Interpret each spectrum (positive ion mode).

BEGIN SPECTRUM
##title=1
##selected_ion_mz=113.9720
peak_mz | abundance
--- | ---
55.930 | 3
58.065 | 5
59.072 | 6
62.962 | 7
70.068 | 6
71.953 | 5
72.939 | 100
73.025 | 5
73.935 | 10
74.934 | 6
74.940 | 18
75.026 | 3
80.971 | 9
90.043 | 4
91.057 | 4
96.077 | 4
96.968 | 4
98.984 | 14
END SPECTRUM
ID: Likely inorganic or metal-containing ion. (p = 0.80). It comes off at 0.3 min.

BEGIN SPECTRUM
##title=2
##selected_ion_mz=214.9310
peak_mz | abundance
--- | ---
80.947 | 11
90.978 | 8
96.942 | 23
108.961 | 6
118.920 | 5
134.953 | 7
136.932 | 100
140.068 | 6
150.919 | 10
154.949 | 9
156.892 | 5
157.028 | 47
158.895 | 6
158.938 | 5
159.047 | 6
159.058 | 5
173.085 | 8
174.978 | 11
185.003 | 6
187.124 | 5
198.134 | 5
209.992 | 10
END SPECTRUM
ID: Likely inorganic or metal-containing ion. A better scan would help confirm this. (p = 0.78). It comes off at 0.4 min.

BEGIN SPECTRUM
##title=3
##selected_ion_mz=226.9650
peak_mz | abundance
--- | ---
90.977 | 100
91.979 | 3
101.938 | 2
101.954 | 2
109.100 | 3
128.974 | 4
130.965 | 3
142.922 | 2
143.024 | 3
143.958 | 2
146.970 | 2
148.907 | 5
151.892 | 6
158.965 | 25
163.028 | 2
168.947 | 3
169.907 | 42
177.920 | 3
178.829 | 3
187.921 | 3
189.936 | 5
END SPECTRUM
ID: Likely inorganic or metal-containing ion. (p = 0.80). It comes off at 0.4 min.

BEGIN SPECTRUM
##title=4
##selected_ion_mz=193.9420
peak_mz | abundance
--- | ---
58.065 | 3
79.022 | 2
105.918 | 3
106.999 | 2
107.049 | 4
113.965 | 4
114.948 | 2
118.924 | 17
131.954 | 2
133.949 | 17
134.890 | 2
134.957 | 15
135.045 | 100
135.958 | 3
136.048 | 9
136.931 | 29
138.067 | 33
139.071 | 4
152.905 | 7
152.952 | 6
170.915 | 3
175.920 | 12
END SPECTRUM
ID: Likely inorganic or metal-containing ion. (p = 0.80). It comes off at 0.5 min.

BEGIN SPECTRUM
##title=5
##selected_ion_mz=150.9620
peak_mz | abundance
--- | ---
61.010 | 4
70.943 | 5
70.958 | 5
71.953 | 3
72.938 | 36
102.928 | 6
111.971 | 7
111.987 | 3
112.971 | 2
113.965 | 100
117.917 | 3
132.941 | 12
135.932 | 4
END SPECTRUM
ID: Likely inorganic or metal-containing ion. (p = 0.80). It comes off at 0.6 min.

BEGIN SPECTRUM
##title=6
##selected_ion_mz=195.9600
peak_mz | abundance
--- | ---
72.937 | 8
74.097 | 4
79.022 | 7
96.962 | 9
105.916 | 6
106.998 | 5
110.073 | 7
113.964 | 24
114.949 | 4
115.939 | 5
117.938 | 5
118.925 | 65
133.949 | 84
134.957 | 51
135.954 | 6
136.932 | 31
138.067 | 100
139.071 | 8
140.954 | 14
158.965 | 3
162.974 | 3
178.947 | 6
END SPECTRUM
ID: Likely inorganic or metal-containing ion. (p = 0.80). It comes off at 0.7 min.

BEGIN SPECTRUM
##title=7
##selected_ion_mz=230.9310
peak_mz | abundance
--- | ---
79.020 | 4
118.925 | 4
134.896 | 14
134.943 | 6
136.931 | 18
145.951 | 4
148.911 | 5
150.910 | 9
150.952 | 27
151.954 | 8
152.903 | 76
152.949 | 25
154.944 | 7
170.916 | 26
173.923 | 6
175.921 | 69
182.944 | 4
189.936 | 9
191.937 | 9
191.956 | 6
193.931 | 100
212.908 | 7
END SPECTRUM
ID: Likely inorganic or metal-containing ion. (p = 0.80). It comes off at 0.7 min.

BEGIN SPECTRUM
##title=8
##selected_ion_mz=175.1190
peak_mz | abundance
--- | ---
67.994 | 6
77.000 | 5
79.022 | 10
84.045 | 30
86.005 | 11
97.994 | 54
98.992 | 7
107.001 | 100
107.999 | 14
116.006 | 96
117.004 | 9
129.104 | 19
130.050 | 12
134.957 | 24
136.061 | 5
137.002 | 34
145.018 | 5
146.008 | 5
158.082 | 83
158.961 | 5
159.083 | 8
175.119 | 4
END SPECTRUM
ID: Ion formula probably C6H15N4O2+. This spectrum alone may not be enough to confirm it. Much of the strong signal is not assigned to this ion. It comes off at 0.7 min.

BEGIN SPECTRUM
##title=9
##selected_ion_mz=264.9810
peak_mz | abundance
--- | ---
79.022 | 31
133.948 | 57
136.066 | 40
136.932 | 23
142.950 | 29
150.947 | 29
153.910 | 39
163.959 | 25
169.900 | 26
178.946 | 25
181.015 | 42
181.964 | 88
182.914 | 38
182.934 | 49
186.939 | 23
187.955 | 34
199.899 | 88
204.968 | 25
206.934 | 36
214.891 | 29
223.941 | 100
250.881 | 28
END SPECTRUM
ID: Likely inorganic or metal-containing ion. (p = 0.65). It comes off at 1.0 min.

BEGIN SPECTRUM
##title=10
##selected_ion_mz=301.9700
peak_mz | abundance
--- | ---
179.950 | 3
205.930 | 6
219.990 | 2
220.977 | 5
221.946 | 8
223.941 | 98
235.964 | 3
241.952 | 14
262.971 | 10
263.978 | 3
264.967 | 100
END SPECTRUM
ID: Likely inorganic or metal-containing ion. (p = 0.80). It comes off at 1.1 min.

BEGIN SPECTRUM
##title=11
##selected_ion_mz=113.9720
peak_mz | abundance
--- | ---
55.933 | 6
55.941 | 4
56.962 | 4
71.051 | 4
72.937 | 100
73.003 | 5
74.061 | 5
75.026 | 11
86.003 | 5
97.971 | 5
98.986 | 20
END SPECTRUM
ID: Likely inorganic or metal-containing ion. (p = 0.80). It comes off at 1.3 min.

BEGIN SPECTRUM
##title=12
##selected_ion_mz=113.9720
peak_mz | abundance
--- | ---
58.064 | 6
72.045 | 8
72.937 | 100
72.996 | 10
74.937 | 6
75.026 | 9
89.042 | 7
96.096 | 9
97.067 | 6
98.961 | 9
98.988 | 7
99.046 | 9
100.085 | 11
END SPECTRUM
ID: Likely inorganic or metal-containing ion. A better scan would help confirm this. (p = 0.78). It comes off at 1.7 min.

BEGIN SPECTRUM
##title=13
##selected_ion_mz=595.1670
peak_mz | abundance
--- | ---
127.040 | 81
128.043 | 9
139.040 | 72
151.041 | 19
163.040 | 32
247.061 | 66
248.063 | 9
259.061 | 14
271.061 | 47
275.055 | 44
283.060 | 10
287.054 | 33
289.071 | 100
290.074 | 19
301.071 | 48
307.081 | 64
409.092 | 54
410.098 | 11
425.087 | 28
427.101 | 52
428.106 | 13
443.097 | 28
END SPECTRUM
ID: Ion formula probably C27H31O15+. A better scan would help confirm this. (p = 0.71). It comes off at 1.9 min.
Candidates for C27H31O15 [M]+, with the chance of each: Cyanidin-3-O-rutinoside, CC1OC(OCC2OC(Oc3cc4c(O)cc(O)cc4[o+]c3-c3ccc(O)c(O)c3)C(O)C(O)C2O)C(O)C(O)C1O 21% | other 79%

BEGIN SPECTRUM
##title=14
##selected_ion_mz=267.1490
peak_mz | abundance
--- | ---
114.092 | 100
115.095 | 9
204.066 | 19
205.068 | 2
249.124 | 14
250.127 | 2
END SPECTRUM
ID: Ion formula probably C17H19N2O+. (p = 0.50). It comes off at 2.1 min.

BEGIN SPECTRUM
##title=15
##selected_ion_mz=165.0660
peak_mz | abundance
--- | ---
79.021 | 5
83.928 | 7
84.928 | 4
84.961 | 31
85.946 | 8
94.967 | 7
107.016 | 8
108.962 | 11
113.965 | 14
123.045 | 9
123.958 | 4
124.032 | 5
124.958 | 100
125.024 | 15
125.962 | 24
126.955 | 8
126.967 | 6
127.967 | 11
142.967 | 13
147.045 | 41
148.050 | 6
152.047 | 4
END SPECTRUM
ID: Likely inorganic or metal-containing ion. A better scan would help confirm this. (p = 0.78). It comes off at 2.9 min.

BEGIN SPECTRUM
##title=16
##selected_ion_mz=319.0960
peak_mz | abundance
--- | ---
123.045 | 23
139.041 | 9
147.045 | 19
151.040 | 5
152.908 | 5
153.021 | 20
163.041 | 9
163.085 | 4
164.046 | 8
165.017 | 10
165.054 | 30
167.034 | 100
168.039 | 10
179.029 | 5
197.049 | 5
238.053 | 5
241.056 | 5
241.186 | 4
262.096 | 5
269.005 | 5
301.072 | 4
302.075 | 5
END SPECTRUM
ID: Ion formula probably C20H15O4+. A better scan would help confirm this. (p = 0.80). It comes off at 3.6 min.

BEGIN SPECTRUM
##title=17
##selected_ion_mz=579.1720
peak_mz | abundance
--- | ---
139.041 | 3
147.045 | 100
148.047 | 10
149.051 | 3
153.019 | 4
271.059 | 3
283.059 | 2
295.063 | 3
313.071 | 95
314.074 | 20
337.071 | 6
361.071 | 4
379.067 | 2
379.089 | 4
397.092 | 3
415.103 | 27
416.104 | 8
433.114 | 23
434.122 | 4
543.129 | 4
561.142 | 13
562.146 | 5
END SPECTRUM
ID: [M+H]+ of C27H30O14; a weak lead is Vitexin-2''-O-rhamnoside, CC1OC(OC2C(c3c(O)cc(O)c4c(=O)cc(-c5ccc(O)cc5)oc34)OC(CO)C(O)C2O)C(O)C(O)C1O or something close to it. (p = 0.60). It comes off at 4.1 min.
Candidates for C27H30O14 [M+H]+, with the chance of each: Vitexin-2''-O-rhamnoside, CC1OC(OC2C(c3c(O)cc(O)c4c(=O)cc(-c5ccc(O)cc5)oc34)OC(CO)C(O)C2O)C(O)C(O)C1O 24% | other 76%

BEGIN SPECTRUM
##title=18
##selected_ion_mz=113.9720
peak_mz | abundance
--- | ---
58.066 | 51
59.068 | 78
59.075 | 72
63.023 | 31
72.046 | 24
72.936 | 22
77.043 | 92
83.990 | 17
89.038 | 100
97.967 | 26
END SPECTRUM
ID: Likely inorganic or metal-containing ion. A better scan would help confirm this. (p = 0.78). It comes off at 4.2 min.

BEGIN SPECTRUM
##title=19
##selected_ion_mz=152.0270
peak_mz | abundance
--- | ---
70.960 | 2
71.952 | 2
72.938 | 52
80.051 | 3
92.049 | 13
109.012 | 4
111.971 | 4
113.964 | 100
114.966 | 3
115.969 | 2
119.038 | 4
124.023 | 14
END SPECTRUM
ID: Likely inorganic or metal-containing ion. (p = 0.80). It comes off at 4.3 min.

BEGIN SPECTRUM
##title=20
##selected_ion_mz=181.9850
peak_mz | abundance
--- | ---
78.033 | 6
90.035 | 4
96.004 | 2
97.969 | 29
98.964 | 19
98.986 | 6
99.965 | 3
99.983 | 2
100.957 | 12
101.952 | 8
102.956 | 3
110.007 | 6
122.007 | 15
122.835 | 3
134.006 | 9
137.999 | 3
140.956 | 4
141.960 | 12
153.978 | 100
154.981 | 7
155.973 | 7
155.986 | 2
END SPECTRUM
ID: Likely inorganic or metal-containing ion. (p = 0.80). It comes off at 5.0 min.

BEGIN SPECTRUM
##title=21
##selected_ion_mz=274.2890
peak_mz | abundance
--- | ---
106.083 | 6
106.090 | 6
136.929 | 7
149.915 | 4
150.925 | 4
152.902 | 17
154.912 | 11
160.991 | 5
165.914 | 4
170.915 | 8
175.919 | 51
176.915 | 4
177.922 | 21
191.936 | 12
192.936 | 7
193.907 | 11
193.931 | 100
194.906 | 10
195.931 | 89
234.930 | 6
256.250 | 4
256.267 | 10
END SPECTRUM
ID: Likely inorganic or metal-containing ion. (p = 0.80). It comes off at 5.4 min.

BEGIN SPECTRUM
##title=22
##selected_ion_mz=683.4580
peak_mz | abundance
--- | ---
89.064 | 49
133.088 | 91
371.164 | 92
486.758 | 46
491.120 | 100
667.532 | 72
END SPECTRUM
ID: Likely siloxane background ion. A better scan would help confirm this. (p = 0.93). It comes off at 8.4 min.

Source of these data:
Source: Camellia sinensis
Study design: Interlaboratory comparison of untargeted mass spectrometry data on green tea samples. Tea samples were each analysed in triplicate to assess sources of variability between labs and instruments.
This injection: material: green tea
Project: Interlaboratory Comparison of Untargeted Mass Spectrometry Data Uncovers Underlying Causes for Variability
Tags: natural products, green tea, comparison
Accession: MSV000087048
